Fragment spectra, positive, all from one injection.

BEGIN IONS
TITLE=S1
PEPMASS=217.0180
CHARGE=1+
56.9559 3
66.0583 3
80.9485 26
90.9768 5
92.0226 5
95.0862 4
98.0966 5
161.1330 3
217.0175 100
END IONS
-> Reads as inorganic or metal-containing ion. This scan alone may not settle the call. Elutes at 19.5 min.

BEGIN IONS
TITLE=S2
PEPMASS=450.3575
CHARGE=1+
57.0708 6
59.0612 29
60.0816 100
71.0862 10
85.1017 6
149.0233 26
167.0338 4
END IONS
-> Best ion formula, uncertain: C27H48NO4+. This ion alone may not settle the call. Elutes at 19.5 min.
Peaks:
- 57.0708 C4H9+
- 71.0862 C5H11+
- 85.1017 C6H13+
- 149.0233 C8H5O3+
- 167.0338 C8H7O4+

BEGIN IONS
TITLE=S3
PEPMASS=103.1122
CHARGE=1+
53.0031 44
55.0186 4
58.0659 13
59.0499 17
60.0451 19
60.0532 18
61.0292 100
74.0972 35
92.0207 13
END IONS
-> Small ions: 74.0972 C4H12N+. Elutes at 19.3 min.

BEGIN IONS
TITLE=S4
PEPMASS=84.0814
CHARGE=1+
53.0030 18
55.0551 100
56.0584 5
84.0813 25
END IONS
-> Best ion formula, uncertain: C5H10N+. Elutes at 19.4 min.
Peaks:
- 55.0551 C4H7+ (CH3N lost)
- 84.0813 C5H10N+ (precursor)

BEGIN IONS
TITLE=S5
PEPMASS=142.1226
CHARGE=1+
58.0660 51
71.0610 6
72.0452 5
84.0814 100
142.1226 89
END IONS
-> Likely formula C8H15NO ([M+H]+, ion C8H16NO+). Elutes at 19.5 min.
Peaks:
- 58.0660 C3H8N+ (C5H8O lost)
- 72.0452 C3H6NO+ (C5H10 lost)
- 84.0814 C5H10N+ (C3H6O lost)
- 142.1226 C8H16NO+ (precursor)

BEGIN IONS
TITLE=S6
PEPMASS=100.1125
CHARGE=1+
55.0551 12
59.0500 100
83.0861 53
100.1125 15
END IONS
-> Composition C6H14N+; not identified further. Some main peaks are unassigned, so the spectrum may be mixed. Elutes at 19.6 min.

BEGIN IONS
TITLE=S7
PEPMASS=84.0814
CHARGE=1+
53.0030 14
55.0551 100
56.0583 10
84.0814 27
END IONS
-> Best ion formula, uncertain: C5H10N+. Elutes at 19.6 min.
Peaks:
- 55.0551 C4H7+ (CH3N lost)
- 84.0814 C5H10N+ (precursor)

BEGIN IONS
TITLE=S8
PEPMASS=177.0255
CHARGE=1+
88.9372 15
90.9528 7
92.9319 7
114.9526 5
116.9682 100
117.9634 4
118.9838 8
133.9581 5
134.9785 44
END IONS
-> Reads as inorganic or metal-containing ion. Elutes at 19.6 min.

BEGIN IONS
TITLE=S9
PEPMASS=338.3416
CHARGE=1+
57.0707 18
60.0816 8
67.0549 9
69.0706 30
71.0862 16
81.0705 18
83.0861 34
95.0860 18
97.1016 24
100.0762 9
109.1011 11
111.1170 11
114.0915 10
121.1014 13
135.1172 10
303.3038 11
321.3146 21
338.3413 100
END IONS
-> Likely formula C22H43NO ([M+H]+, ion C22H44NO+). Class: Fatty Acyls. Elutes at 19.3 min.
Peaks:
- 57.0707 C4H9+
- 60.0816 C3H10N+
- 67.0549 C5H7+
- 69.0706 C5H9+
- 71.0862 C5H11+
- 81.0705 C6H9+
- 83.0861 C6H11+
- 95.0860 C7H11+
- 97.1016 C7H13+
- 100.0762 C5H10NO+
- 109.1011 C8H13+
- 111.1170 C8H15+
- 114.0915 C6H12NO+
- 121.1014 C9H13+
- 135.1172 C10H15+
- 338.3413 C22H44NO+ (precursor)

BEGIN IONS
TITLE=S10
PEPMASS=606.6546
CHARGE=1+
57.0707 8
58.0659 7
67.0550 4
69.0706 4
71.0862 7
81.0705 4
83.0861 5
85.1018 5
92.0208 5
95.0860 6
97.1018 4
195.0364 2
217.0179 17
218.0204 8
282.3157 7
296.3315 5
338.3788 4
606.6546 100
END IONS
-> Small ions: 97.1018 C7H13+, 95.0860 C7H11+, 85.1018 C6H13+, 83.0861 C6H11+, 81.0705 C6H9+, 71.0862 C5H11+, 69.0706 C5H9+, 67.0550 C5H7+. Elutes at 19.5 min.

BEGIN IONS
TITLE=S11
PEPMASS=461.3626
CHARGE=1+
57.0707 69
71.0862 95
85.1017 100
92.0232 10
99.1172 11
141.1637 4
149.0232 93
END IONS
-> Tentatively CC(C)CCCCCCCCOC(=O)c1ccccc1C(=O)OCCCCCCCC(C)C or a related isomer (C29H48O4, [M+H]+). Elutes at 19.3 min.
Peaks:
- 57.0707 C4H9+
- 71.0862 C5H11+
- 85.1017 C6H13+
- 99.1172 C7H15+
- 141.1637 C10H21+
- 149.0232 C8H5O3+
Possible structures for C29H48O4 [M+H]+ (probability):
- CC(C)CCCCCCCCOC(=O)c1ccccc1C(=O)OCCCCCCCC(C)C 16%
- 1-O-decyl 2-O-undecyl benzene-1,2-dicarboxylate, CCCCCCCCCCCOC(=O)c1ccccc1C(=O)OCCCCCCCCCC 8%
- CC(C)CCCCCCCCCCOC(=O)c1ccccc1C(=O)OCCCCCC(C)C 5%
- 1-O-decyl 2-O-(9-methyldecyl) benzene-1,2-dicarboxylate, CCCCCCCCCCOC(=O)c1ccccc1C(=O)OCCCCCCCCC(C)C 4%
- 2-O-(8-methylnonyl) 1-O-undecyl benzene-1,2-dicarboxylate, CCCCCCCCCCCOC(=O)c1ccccc1C(=O)OCCCCCCCC(C)C 3%
- other 64%

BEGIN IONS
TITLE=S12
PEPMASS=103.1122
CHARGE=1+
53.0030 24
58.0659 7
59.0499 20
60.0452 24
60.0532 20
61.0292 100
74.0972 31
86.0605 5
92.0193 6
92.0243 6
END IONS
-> Small ions: 74.0972 C4H12N+. Elutes at 19.6 min.

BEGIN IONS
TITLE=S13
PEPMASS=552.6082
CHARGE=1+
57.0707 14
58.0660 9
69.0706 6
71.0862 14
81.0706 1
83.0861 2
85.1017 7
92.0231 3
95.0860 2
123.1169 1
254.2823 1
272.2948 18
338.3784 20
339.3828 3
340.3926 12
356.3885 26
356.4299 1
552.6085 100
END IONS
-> Likely formula C37H78NO ([M]+, ion C37H78NO+). Elutes at 19.3 min.
Peaks:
- 57.0707 C4H9+
- 58.0660 C3H8N+
- 69.0706 C5H9+
- 71.0862 C5H11+
- 81.0706 C6H9+
- 83.0861 C6H11+
- 85.1017 C6H13+
- 95.0860 C7H11+
- 123.1169 C9H15+
- 272.2948 C17H38NO+
- 338.3784 C23H48N+
- 552.6085 C37H78NO+ (precursor)

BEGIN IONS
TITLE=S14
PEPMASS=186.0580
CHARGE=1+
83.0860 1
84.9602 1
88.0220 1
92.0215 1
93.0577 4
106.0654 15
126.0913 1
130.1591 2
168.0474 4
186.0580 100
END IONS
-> Best ion formula, uncertain: C8H12NO2S+. Elutes at 19.3 min.
Peaks:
- 83.0860 C6H11+ (C2HNO2S lost)
- 88.0220 C3H6NS+ (C5H6O2 lost)
- 93.0577 C6H7N+•
- 106.0654 C7H8N+ (CH4O2S lost)
- 126.0913 C7H12NO+ (COS lost)
- 168.0474 C8H10NOS+ (H2O lost)
- 186.0580 C8H12NO2S+ (precursor)

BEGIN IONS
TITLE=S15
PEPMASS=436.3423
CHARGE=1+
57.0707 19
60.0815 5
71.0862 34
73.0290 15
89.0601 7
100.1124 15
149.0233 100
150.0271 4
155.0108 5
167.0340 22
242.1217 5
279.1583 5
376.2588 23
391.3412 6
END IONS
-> Tentatively Diisononyl phthalate, CC(C)CCCCCCOC(=O)c1ccccc1C(=O)OCCCCCCC(C)C or a related isomer (C26H42O4, [M+NH4]+). Elutes at 19.6 min.
Peaks:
- 57.0707 C4H9+
- 71.0862 C5H11+
- 73.0290 C3H5O2+
- 149.0233 C8H5O3+
- 167.0340 C8H7O4+
Possible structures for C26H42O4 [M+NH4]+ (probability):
- Diisononyl phthalate, CC(C)CCCCCCOC(=O)c1ccccc1C(=O)OCCCCCCC(C)C 54%
- Dinonyl phthalate, CCCCCCCCCOC(=O)c1ccccc1C(=O)OCCCCCCCCC 4%
- other 42%

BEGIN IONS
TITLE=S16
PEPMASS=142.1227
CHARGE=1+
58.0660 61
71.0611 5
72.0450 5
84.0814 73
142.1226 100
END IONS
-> Likely formula C8H15NO ([M+H]+, ion C8H16NO+). Elutes at 19.6 min.
Peaks:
- 58.0660 C3H8N+ (C5H8O lost)
- 72.0450 C3H6NO+ (C5H10 lost)
- 84.0814 C5H10N+ (C3H6O lost)
- 142.1226 C8H16NO+ (precursor)

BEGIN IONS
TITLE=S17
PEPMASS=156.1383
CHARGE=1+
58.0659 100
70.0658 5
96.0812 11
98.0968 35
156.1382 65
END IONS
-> Tentatively Triacetonamine, CC1(C)CC(=O)CC(C)(C)N1 (C9H17NO, [M+H]+). Elutes at 19.5 min.
Peaks:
- 58.0659 C3H8N+ (C6H10O lost)
- 70.0658 C4H8N+ (C5H10O lost)
- 96.0812 C6H10N+ (C3H8O lost)
- 98.0968 C6H12N+ (C3H6O lost)
- 156.1382 C9H18NO+ (precursor)
Possible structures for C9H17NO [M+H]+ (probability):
- Triacetonamine, CC1(C)CC(=O)CC(C)(C)N1 66%
- other 34%

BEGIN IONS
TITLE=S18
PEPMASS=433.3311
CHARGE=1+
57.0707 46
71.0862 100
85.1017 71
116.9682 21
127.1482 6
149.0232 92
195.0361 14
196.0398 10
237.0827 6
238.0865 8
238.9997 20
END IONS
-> Likely formula C27H44O4 ([M+H]+, ion C27H45O4+). Elutes at 19.4 min.
Peaks:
- 57.0707 C4H9+
- 71.0862 C5H11+
- 85.1017 C6H13+
- 127.1482 C9H19+
- 149.0232 C8H5O3+
Possible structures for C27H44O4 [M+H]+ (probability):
- CC(C)CCCCCCCOC(=O)c1ccccc1C(=O)OCCCCCCC(C)C 14%
- 2-O-decyl 1-O-nonyl benzene-1,2-dicarboxylate, CCCCCCCCCCOC(=O)c1ccccc1C(=O)OCCCCCCCCC 9%
- other 77%

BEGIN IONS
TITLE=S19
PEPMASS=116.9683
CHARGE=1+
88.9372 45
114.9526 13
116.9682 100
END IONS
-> Reads as inorganic or metal-containing ion. Elutes at 19.3 min.

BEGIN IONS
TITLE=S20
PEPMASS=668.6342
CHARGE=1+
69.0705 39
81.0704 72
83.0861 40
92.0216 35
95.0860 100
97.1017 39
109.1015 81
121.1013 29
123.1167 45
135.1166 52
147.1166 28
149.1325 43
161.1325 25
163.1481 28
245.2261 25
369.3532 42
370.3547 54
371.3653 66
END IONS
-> Tentatively CCCCCC=CCC=CCCCCCCCC(=O)OC1CCC2(C)C(CCC3C2CCC2(C)C(C(C)CCCC(C)C)CCC32)C1 or a related isomer (C45H78O2, [M+NH4]+). Elutes at 19.3 min.
Peaks:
- 69.0705 C5H9+
- 81.0704 C6H9+
- 83.0861 C6H11+
- 95.0860 C7H11+
- 97.1017 C7H13+
- 109.1015 C8H13+
- 121.1013 C9H13+
- 123.1167 C9H15+
- 135.1166 C10H15+
- 147.1166 C11H15+
- 149.1325 C11H17+
- 161.1325 C12H17+
- 163.1481 C12H19+
- 369.3532 C27H45+
Possible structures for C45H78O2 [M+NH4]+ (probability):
- CCCCCC=CCC=CCCCCCCCC(=O)OC1CCC2(C)C(CCC3C2CCC2(C)C(C(C)CCCC(C)C)CCC32)C1 50%
- CCCCCC=CCC=CCCCCCCCC(=O)OCC(C)CCCC(C)C1CCC2C3CCC4CCCCC4(C)C3CCC12C 9%
- CCCCCC=CCC=CCCCCCCCC(=O)OC1CCCC2CCC3C4CCC(C(C)CCCC(C)C)C4(C)CCC3C21C 6%
- other 35%

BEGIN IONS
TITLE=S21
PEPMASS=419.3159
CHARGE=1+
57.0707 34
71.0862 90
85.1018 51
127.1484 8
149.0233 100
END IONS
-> Likely formula C26H42O4 ([M+H]+, ion C26H43O4+). Elutes at 19.5 min.
Peaks:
- 57.0707 C4H9+
- 71.0862 C5H11+
- 85.1018 C6H13+
- 127.1484 C9H19+
- 149.0233 C8H5O3+
Possible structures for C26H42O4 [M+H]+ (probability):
- Diisononyl phthalate, CC(C)CCCCCCOC(=O)c1ccccc1C(=O)OCCCCCCC(C)C 30%
- Bis(3,5,5-trimethylhexyl) phthalate, CC(CCOC(=O)c1ccccc1C(=O)OCCC(C)CC(C)(C)C)CC(C)(C)C 5%
- bis(2,4-dimethylheptyl) benzene-1,2-dicarboxylate, CCCC(C)CC(C)COC(=O)c1ccccc1C(=O)OCC(C)CC(C)CCC 3%
- other 62%

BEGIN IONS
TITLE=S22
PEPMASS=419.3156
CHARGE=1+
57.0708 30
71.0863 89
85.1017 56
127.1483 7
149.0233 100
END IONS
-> Likely formula C26H42O4 ([M+H]+, ion C26H43O4+). Class: Benzene and substituted derivatives. Elutes at 19.6 min.
Peaks:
- 57.0708 C4H9+
- 71.0863 C5H11+
- 85.1017 C6H13+
- 127.1483 C9H19+
- 149.0233 C8H5O3+
Possible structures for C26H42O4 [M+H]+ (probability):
- Diisononyl phthalate, CC(C)CCCCCCOC(=O)c1ccccc1C(=O)OCCCCCCC(C)C 30%
- Bis(3,5,5-trimethylhexyl) phthalate, CC(CCOC(=O)c1ccccc1C(=O)OCCC(C)CC(C)(C)C)CC(C)(C)C 5%
- bis(2,4-dimethylheptyl) benzene-1,2-dicarboxylate, CCCC(C)CC(C)COC(=O)c1ccccc1C(=O)OCC(C)CC(C)CCC 3%
- other 62%

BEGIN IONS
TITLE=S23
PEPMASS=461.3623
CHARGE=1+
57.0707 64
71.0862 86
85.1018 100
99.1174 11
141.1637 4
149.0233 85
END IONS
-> Tentatively CC(C)CCCCCCCCOC(=O)c1ccccc1C(=O)OCCCCCCCC(C)C or a related isomer (C29H48O4, [M+H]+). Elutes at 19.5 min.
Peaks:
- 57.0707 C4H9+
- 71.0862 C5H11+
- 85.1018 C6H13+
- 99.1174 C7H15+
- 141.1637 C10H21+
- 149.0233 C8H5O3+
Possible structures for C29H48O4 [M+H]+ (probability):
- CC(C)CCCCCCCCOC(=O)c1ccccc1C(=O)OCCCCCCCC(C)C 16%
- 1-O-decyl 2-O-undecyl benzene-1,2-dicarboxylate, CCCCCCCCCCCOC(=O)c1ccccc1C(=O)OCCCCCCCCCC 8%
- CC(C)CCCCCCCCCCOC(=O)c1ccccc1C(=O)OCCCCCC(C)C 5%
- 1-O-decyl 2-O-(9-methyldecyl) benzene-1,2-dicarboxylate, CCCCCCCCCCOC(=O)c1ccccc1C(=O)OCCCCCCCCC(C)C 4%
- 2-O-(8-methylnonyl) 1-O-undecyl benzene-1,2-dicarboxylate, CCCCCCCCCCCOC(=O)c1ccccc1C(=O)OCCCCCCCC(C)C 3%
- other 64%

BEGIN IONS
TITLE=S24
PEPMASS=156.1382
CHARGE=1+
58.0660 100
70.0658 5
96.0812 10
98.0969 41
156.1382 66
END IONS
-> Tentatively Triacetonamine, CC1(C)CC(=O)CC(C)(C)N1 (C9H17NO, [M+H]+). Elutes at 19.4 min.
Peaks:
- 58.0660 C3H8N+ (C6H10O lost)
- 70.0658 C4H8N+ (C5H10O lost)
- 96.0812 C6H10N+ (C3H8O lost)
- 98.0969 C6H12N+ (C3H6O lost)
- 156.1382 C9H18NO+ (precursor)
Possible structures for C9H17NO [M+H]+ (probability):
- Triacetonamine, CC1(C)CC(=O)CC(C)(C)N1 66%
- other 34%

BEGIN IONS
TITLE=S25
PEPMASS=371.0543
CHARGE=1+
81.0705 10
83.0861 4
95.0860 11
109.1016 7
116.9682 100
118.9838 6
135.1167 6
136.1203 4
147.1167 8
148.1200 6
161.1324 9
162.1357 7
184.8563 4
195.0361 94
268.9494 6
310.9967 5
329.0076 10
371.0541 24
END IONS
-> Reads as metal adduct ion. Elutes at 19.4 min.

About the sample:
Organism or sample type: Homo sapiens
MS platform: Q-Exactive MS
Study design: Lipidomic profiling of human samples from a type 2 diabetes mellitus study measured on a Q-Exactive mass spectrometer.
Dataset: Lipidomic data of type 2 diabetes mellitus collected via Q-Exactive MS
